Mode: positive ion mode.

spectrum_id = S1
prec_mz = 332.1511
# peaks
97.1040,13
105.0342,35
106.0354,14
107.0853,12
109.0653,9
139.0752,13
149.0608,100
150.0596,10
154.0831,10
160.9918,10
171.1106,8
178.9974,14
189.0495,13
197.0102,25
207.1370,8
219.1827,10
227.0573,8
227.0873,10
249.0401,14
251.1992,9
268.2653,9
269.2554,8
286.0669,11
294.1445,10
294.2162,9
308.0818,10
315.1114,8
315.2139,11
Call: Likely Diethylene glycol dibenzoate, O=C(OCCOCCOC(=O)c1ccccc1)c1ccccc1 (C18H18O5, [M+NH4]+). A better scan would help confirm this. (p = 0.85). RT = 5.5 min.
Chance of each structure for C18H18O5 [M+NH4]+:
Diethylene glycol dibenzoate, O=C(OCCOCCOC(=O)c1ccccc1)c1ccccc1 (0.85)
other (0.15)
Peaks:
105.0342 = C7H5O+ benzoyl
107.0853 = C8H11+
109.0653 = C7H9O+
139.0752 = C8H11O2+
149.0608 = C9H9O2+ (*CCOC(=O)c1ccccc1)
207.1370 = C13H19O2+

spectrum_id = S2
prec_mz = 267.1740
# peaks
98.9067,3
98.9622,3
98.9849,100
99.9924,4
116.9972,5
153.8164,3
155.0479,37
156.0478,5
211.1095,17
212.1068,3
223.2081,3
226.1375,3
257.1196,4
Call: Likely Tributyl phosphate, CCCCOP(=O)(OCCCC)OCCCC (C12H27O4P, [M+H]+). Likely class: Organic phosphoric acids and derivatives. (p = 0.88). RT = 5.8 min.
Chance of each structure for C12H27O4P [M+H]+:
Tributyl phosphate, CCCCOP(=O)(OCCCC)OCCCC (0.88)
other (0.12)
Peaks:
98.9849 = H4O4P+
155.0479 = C4H12O4P+
211.1095 = C8H20O4P+ (*OP(=O)(OCCCC)OCCCC)

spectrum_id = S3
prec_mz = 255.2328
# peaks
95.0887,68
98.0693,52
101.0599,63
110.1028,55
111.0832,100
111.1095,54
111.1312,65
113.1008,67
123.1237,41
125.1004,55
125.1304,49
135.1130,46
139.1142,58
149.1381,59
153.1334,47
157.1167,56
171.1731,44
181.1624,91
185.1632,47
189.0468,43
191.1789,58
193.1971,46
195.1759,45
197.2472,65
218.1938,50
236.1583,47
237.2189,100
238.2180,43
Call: Composition C16H31O2+; not identified further. Possibly formed in the source. Some main peaks are unassigned, so the spectrum may be mixed. RT = 5.8 min

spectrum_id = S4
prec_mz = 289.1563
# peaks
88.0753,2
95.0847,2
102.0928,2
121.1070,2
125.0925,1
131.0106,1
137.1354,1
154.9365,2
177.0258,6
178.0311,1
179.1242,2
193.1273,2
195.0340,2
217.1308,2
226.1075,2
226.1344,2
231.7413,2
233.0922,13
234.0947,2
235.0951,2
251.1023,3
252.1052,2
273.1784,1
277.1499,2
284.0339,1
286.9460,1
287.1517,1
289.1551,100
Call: [M+Na]+ of C12H27O4P; a weak lead is Triisobutyl phosphate, CC(C)COP(=O)(OCC(C)C)OCC(C)C or something close to it. RT = 5.9 min

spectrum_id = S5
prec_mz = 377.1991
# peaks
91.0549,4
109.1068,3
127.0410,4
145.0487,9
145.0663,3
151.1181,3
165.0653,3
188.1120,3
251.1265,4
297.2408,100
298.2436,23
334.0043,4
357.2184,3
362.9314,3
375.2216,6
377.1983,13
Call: Ion C16H34NaO6S+, likely [M+Na]+ of C16H34O6S; structure open. (p = 0.76). RT = 5.9 min.
Chance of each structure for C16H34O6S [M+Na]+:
2-(2-dodecoxyethoxy)ethyl hydrogen sulfate, CCCCCCCCCCCCOCCOCCOS(=O)(=O)O (0.46)
other (0.54)
Peaks:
297.2408 = C16H34NaO3+
377.1983 = precursor

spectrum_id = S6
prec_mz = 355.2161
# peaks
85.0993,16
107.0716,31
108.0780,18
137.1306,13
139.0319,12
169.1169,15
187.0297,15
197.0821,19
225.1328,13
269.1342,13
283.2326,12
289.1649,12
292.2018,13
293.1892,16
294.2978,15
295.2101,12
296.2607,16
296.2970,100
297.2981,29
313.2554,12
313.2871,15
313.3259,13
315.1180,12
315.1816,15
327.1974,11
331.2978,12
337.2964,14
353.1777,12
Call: Ion formula probably C16H35O6S+. A better scan would help confirm this. Some main peaks are unassigned, so the spectrum may be mixed. RT = 5.9 min

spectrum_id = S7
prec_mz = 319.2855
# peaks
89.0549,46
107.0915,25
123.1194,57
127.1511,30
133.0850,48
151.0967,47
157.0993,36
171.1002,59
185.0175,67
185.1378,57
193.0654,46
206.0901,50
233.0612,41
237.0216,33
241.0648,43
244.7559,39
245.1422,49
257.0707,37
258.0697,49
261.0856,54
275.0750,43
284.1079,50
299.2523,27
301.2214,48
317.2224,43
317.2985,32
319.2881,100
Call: Ion formula probably C18H39O4+. A better scan would help confirm this. Some main peaks are unassigned, so the spectrum may be mixed. RT = 6.0 min

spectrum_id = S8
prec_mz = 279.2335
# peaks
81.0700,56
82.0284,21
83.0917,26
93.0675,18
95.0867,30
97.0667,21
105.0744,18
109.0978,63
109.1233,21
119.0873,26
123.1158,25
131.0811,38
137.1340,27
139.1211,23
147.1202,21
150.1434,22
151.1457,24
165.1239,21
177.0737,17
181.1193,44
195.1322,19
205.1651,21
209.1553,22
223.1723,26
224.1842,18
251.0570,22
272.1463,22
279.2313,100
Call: Ion formula probably C18H31O2+. Some main peaks are unassigned, so the spectrum may be mixed. RT = 6.0 min

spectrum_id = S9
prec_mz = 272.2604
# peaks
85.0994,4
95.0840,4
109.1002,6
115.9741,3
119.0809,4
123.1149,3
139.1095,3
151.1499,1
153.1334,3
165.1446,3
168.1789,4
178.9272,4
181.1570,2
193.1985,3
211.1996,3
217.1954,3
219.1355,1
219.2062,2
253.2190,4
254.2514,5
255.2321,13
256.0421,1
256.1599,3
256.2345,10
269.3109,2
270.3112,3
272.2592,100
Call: Ion formula probably C16H34NO2+. RT = 6.1 min

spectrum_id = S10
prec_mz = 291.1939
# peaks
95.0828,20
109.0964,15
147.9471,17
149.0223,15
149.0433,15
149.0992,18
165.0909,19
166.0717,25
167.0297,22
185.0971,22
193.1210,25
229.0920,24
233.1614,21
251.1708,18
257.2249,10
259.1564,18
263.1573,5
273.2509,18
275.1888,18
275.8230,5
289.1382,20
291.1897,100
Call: Composition C16H28NaO3+; not identified further. This ion alone may not settle the call. Some main peaks are unassigned, so the spectrum may be mixed. RT = 6.1 min

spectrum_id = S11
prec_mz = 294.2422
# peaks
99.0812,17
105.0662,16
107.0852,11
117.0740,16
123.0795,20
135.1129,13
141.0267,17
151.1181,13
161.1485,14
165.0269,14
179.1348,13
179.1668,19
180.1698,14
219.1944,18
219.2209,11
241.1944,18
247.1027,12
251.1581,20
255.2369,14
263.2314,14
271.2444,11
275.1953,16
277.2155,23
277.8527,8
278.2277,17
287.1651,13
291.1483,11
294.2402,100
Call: Ion formula probably C18H32NO2+. RT = 6.1 min

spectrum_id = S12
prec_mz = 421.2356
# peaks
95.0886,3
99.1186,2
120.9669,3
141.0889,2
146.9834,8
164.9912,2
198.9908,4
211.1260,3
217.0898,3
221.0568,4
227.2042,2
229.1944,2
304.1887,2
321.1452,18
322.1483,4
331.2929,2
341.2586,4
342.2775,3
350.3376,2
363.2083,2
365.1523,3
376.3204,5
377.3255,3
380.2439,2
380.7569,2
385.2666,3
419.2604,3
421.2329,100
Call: [M+Na]+ of C18H39O7P; best candidate, uncertain: Tri(butoxyethyl)phosphate, CCCCOCCOP(=O)(OCCOCCCC)OCCOCCCC. RT = 6.2 min

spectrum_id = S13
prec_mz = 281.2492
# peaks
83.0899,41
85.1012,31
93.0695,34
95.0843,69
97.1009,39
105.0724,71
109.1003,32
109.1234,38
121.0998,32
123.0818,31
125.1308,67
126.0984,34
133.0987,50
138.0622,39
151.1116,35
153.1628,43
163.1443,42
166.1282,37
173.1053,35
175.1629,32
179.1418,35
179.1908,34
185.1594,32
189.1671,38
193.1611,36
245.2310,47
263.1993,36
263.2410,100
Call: Composition C18H33O2+; not identified further. Some main peaks are unassigned, so the spectrum may be mixed. RT = 6.2 min

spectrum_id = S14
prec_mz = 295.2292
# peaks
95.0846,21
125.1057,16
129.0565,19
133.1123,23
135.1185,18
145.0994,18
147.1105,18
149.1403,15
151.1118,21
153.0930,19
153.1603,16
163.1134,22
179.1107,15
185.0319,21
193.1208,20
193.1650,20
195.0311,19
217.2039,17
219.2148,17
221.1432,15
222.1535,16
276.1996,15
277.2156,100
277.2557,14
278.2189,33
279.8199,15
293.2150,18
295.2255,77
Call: Ion formula probably C18H31O3+. Some main peaks are unassigned, so the spectrum may be mixed. RT = 6.2 min

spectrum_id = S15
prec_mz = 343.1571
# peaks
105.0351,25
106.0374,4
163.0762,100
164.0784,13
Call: [M+H]+ of C20H22O5; best candidate, uncertain: Di(propylene glycol) dibenzoate, CC(COCC(C)OC(=O)c1ccccc1)OC(=O)c1ccccc1. Likely class: Benzene and substituted derivatives. (p = 0.61). RT = 6.3 min.
Chance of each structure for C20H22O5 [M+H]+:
Di(propylene glycol) dibenzoate, CC(COCC(C)OC(=O)c1ccccc1)OC(=O)c1ccccc1 (0.61)
2-(2-benzoyloxypropoxy)propyl benzoate, CC(COC(=O)c1ccccc1)OCC(C)OC(=O)c1ccccc1 (0.11)
3-(3-benzoyloxypropoxy)propyl benzoate, O=C(OCCCOCCCOC(=O)c1ccccc1)c1ccccc1 (0.10)
2-(1-benzoyloxypropan-2-yloxy)propyl benzoate, CC(COC(=O)c1ccccc1)OC(C)COC(=O)c1ccccc1 (0.09)
other (0.09)
Peaks:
105.0351 = C7H5O+
163.0762 = C10H11O2+

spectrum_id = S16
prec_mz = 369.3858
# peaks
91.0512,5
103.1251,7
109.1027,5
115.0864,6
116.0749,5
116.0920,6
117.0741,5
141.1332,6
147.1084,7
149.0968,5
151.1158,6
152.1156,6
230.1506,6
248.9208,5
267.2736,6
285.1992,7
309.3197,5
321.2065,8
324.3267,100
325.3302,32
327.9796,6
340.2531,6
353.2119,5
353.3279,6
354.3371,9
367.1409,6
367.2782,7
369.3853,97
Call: [M+H]+ of C23H48N2O; probably Stearamidopropyl dimethylamine, CCCCCCCCCCCCCCCCCC(=O)NCCCN(C)C or a near isomer. Likely class: Fatty Acyls. A better scan would help confirm this. (p = 0.74). RT = 6.5 min.
Chance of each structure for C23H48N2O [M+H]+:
Stearamidopropyl dimethylamine, CCCCCCCCCCCCCCCCCC(=O)NCCCN(C)C (0.74)
other (0.26)
Peaks:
109.1027 = C8H13+
115.0864 = C5H11N2O+
324.3267 = C21H42NO+
369.3853 = precursor

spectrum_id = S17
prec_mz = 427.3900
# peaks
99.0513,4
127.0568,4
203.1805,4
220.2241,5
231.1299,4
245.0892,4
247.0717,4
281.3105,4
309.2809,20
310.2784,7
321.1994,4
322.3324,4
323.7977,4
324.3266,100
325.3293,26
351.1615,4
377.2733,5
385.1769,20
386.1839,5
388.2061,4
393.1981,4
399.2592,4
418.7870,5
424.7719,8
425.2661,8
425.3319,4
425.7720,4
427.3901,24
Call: Ion formula probably C25H51N2O3+. (p = 0.57). RT = 6.5 min.
Chance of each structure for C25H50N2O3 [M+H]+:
carboxymethyl-dimethyl-[3-(octadecanoylamino)propyl]azanium, CCCCCCCCCCCCCCCCCC(=O)NCCC[N+](C)(C)CC(=O)[O-] (0.38)
CC(C)CCCCCCCCCCCCCCC(=O)NCCC[N+](C)(C)CC(=O)[O-] (0.04)
other (0.58)
Peaks:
309.2809 = C20H37O2+
324.3266 = C21H42NO+
427.3901 = precursor

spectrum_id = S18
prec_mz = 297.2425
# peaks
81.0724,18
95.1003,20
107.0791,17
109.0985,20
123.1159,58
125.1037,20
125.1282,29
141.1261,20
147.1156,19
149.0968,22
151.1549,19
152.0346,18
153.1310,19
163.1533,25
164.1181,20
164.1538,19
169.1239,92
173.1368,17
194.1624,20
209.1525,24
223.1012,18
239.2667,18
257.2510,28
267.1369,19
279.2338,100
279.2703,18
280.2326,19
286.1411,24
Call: Composition C18H33O3+; not identified further. Some main peaks are unassigned, so the spectrum may be mixed. RT = 6.5 min

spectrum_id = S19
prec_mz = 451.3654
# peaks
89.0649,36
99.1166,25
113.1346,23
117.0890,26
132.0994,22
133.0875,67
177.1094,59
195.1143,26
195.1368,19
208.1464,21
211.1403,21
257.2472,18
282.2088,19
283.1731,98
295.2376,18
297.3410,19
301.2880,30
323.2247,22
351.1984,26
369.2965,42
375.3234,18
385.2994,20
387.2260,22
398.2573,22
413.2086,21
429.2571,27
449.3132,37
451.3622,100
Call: Ion formula probably C24H51O7+. Some main peaks are unassigned, so the spectrum may be mixed. RT = 6.7 min

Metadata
Species: Homo sapiens
MS platform: maXis
Sample metadata: method: maXis Impact, ESI positive; extract: ethanol-water (1:1); material: phone surface swab; time: 4 months after first collection (Time2)
Dataset: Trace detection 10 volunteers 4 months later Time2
